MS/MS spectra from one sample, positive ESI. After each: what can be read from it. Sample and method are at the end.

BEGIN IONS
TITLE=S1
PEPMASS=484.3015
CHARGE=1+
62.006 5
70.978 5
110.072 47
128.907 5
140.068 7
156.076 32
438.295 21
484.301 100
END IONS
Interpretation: Ion C24H42N3O7+, likely [M+H]+ of C24H41N3O7; structure open. Likely class: Carboxylic acids and derivatives. (p = 0.81). It comes off at 3.5 min.
Annotated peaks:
  110.072 = C5H8N3+
  156.076 = C6H10N3O2+
  438.295 = C23H40N3O5+
  484.301 = precursor
Chance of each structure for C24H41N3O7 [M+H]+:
  CC(CCCCCCCCCC(=O)NC(Cc1cnc[nH]1)C(=O)O)OC1OC(C)C(O)CC1O (in silico) 0.11
  not listed 0.89

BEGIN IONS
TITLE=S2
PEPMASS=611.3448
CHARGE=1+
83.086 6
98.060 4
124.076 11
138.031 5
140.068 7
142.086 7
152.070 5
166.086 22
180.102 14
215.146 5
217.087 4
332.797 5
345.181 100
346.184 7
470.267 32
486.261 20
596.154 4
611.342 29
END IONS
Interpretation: Ion C33H47N4O7+, likely [M+H]+ of C33H46N4O7; structure open. Likely class: Tetrapyrroles and derivatives. (p = 0.86). It comes off at 3.5 min.
Annotated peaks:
  83.086 = C6H11+
  98.060 = C5H8NO+
  124.076 = C7H10NO+
  142.086 = C7H12NO2+
  152.070 = C8H10NO2+
  166.086 = C9H12NO2+
  180.102 = C10H14NO2+
  217.087 = C13H13O3+
  345.181 = C19H25N2O4+
  470.267 = C26H36N3O5+
  486.261 = C26H36N3O6+
  611.342 = precursor
Chance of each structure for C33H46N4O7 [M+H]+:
  CCC1C(C=C2NC(Cc3[nH]c(CC4NC(=O)C(C(C)O)=C4C)c(C)c3CCC(=O)O)=C(CCC(=O)O)C2C)NC(=O)C1C 0.09
  CCC1C(CC2=NC(Cc3[nH]c(CC4NC(=O)C(CCO)=C4C)c(C)c3CCC(=O)O)C(CCC(=O)O)=C2C)NC(=O)C1C (in silico) 0.07
  CCC1=C(C)C(Cc2[nH]c(Cc3[nH]c(CC4NC(=O)C(C)C4CCO)c(C)c3CCC(=O)O)c(CCC(=O)O)c2C)NC1=O (in silico) 0.04
  not listed 0.80

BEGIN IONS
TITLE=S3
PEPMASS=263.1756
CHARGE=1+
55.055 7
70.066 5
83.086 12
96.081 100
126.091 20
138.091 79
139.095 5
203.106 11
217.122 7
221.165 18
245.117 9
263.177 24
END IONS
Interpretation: Tentative composition C15H23N2O2+. (p = 0.58). It comes off at 3.5 min.
Annotated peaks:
  55.055 = C4H7+
  70.066 = C4H8N+
  83.086 = C6H11+
  96.081 = C6H10N+
  126.091 = C7H12NO+
  138.091 = C8H12NO+
  203.106 = C13H15O2+
  217.122 = C14H17O2+
  221.165 = C13H21N2O+
  263.177 = precursor

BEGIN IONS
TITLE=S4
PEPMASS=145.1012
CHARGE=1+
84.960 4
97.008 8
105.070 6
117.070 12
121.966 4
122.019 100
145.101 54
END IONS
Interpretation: Ion formula C11H13+; adduct and structure open. This ion alone may not settle the call. Some main peaks are unassigned, so the spectrum may be mixed. It comes off at 3.5 min.

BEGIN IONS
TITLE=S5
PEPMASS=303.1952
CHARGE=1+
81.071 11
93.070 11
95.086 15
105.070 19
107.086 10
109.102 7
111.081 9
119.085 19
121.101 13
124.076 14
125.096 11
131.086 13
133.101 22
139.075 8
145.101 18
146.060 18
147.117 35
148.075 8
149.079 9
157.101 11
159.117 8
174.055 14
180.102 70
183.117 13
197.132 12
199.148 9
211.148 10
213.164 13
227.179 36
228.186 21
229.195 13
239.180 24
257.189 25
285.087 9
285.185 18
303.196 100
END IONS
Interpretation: Ion formula C19H27O3+; adduct and structure open. (p = 1.00). It comes off at 3.5 min.
Annotated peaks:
  81.071 = C6H9+
  93.070 = C7H9+
  95.086 = C7H11+
  105.070 = C8H9+
  107.086 = C8H11+
  109.102 = C8H13+
  111.081 = C7H11O+
  119.085 = C9H11+
  121.101 = C9H13+
  125.096 = C8H13O+
  131.086 = C10H11+
  133.101 = C10H13+
  139.075 = C8H11O2+
  145.101 = C11H13+
  147.117 = C11H15+
  157.101 = C12H13+
  159.117 = C12H15+
  183.117 = C14H15+
  197.132 = C15H17+
  199.148 = C15H19+
  211.148 = C16H19+
  213.164 = C16H21+
  227.179 = C17H23+
  229.195 = C17H25+
  239.180 = C18H23+
  285.185 = C19H25O2+
  303.196 = precursor

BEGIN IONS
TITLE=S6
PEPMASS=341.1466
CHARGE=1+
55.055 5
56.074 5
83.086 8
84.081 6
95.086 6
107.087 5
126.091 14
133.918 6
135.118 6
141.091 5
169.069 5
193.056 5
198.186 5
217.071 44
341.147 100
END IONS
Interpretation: Tentative composition C17H22N2NaO4+. (p = 0.54). It comes off at 3.5 min.
Annotated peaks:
  55.055 = C4H7+
  83.086 = C6H11+
  84.081 = C5H10N+
  95.086 = C7H11+
  126.091 = C7H12NO+
  141.091 = C8H13O2+
  217.071 = C10H12NNaO3+•
  341.147 = precursor

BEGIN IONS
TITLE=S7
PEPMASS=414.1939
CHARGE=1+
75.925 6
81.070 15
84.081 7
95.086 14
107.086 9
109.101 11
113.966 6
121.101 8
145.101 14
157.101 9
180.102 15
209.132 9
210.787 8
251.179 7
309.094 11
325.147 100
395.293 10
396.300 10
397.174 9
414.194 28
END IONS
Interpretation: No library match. Formula candidates: C20H32NO6S+ (score 0.75, explains 69%); C23H29ClN3O2+ (score 0.14, explains 69%). If C20H32NO6S+: main product ions: 325.147 C17H25O4S+, 251.179 C19H23+, 209.132 C16H17+, 180.102 C10H14NO2+, 157.101 C12H13+, 145.101 C11H13+, 121.101 C9H13+, 109.101 C8H13+, 107.086 C8H11+, 95.086 C7H11+, 84.081 C5H10N+, 81.070 C6H9+. It comes off at 3.5 min.

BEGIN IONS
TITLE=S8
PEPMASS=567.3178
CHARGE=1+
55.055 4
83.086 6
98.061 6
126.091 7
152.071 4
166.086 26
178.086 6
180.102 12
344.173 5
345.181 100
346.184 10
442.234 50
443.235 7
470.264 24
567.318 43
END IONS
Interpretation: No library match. Formula candidates: C31H43N4O6+ (score 0.11, explains 90%). By mass alone: 126.091 C7H12NO+, 98.061 C5H8NO+, 83.086 C6H11+. It comes off at 3.5 min.

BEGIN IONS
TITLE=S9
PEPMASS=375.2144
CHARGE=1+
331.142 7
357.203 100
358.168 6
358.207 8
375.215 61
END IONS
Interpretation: [M+Na]+ of C20H32O5; a weak lead is Prostaglandin E2, CCCCCC(O)C=CC1C(O)CC(=O)C1CC=CCCCC(=O)O or something close to it. (p = 0.59). It comes off at 3.5 min.
Annotated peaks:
  357.203 = C20H30NaO4+
  375.215 = precursor
Chance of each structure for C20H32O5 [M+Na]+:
  Prostaglandin E2, CCCCCC(O)C=CC1C(O)CC(=O)C1CC=CCCCC(=O)O 0.38
  PGI2, CCCCCC(O)C=CC1C(O)CC2OC(=CCCCC(=O)O)CC21 0.27
  Prostaglandin H2, CCCCCC(O)C=CC1C2CC(OO2)C1CC=CCCCC(=O)O 0.08
  not listed 0.27

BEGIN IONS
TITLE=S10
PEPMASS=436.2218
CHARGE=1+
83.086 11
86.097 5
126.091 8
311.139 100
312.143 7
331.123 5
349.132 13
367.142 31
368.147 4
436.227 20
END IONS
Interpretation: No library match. Formula: undetermined. By mass alone: 126.091 C7H12NO+, 86.097 C5H12N+, 83.086 C6H11+. It comes off at 3.5 min.

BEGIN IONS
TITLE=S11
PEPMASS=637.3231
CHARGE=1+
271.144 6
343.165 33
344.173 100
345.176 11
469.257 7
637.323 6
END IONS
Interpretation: Tentative composition C34H45N4O8+. This ion alone may not settle the call. (p = 0.75). It comes off at 3.6 min.
Annotated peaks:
  271.144 = C16H19N2O2+
  343.165 = C19H23N2O4+
  344.173 = C19H24N2O4+•
  637.323 = precursor

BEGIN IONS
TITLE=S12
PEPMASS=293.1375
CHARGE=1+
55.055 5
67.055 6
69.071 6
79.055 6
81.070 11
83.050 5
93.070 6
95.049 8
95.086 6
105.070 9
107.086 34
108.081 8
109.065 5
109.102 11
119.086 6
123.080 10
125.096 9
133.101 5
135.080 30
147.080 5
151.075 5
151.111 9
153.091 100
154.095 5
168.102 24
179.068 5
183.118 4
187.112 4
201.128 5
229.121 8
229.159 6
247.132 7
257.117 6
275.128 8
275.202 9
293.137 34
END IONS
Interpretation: Ion C16H21O5+, likely [M+H]+ of C16H20O5; structure open. (p = 0.71). It comes off at 3.6 min.
Annotated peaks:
  55.055 = C4H7+
  67.055 = C5H7+
  69.071 = C5H9+
  79.055 = C6H7+
  81.070 = C6H9+
  83.050 = C5H7O+
  93.070 = C7H9+
  95.049 = C6H7O+
  95.086 = C7H11+
  105.070 = C8H9+
  107.086 = C8H11+
  109.065 = C7H9O+
  109.102 = C8H13+
  119.086 = C9H11+
  123.080 = C8H11O+
  125.096 = C8H13O+
  133.101 = C10H13+
  135.080 = C9H11O+
  147.080 = C10H11O+
  151.075 = C9H11O2+
  151.111 = C10H15O+
  153.091 = C9H13O2+
  183.118 = C14H15+
  187.112 = C13H15O+
  201.128 = C14H17O+
  257.117 = C16H17O3+
  275.128 = C16H19O4+
  293.137 = precursor

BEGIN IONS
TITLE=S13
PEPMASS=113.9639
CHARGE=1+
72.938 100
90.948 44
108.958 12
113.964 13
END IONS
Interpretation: Probably not a sample metabolite as such: iron adduct ion, FeC2H4NO+. (p = 0.97). It comes off at 3.6 min.

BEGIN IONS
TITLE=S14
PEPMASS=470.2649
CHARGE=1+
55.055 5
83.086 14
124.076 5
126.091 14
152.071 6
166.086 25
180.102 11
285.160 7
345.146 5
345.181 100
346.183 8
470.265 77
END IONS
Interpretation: Tentative composition C26H36N3O5+. Possibly formed in the source. (p = 0.81). It comes off at 3.6 min.
Annotated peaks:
  55.055 = C4H7+
  83.086 = C6H11+
  124.076 = C7H10NO+
  126.091 = C7H12NO+
  152.071 = C8H10NO2+
  166.086 = C9H12NO2+
  180.102 = C10H14NO2+
  285.160 = C17H21N2O2+
  345.146 = C18H21N2O5+
  345.181 = C19H25N2O4+
  470.265 = precursor

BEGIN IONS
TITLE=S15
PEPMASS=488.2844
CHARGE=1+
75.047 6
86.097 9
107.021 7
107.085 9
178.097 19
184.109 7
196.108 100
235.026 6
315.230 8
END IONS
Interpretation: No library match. Formula: undetermined. By mass alone: 107.085 C8H11+, 86.097 C5H12N+. It comes off at 3.7 min.

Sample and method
Sample origin: Rattus norvegicus
Instrument: Q Exactive
Study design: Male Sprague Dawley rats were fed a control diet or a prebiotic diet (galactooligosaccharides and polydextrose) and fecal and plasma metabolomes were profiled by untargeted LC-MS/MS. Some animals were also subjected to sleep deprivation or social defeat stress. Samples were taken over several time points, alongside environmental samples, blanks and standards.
Sample: time: time point 2; latitude and longitude as deposited: 42.06 N, 87.67 W; strain: Sprague Dawley; treatment: prebiotic diet (GOS and polydextrose); material: feces; extract: methanol-water methanol-water (1:1); method: C18 reverse phase, positive mode, Q Exactive
Data set: ONR Primary - Stool and Plasma
Repository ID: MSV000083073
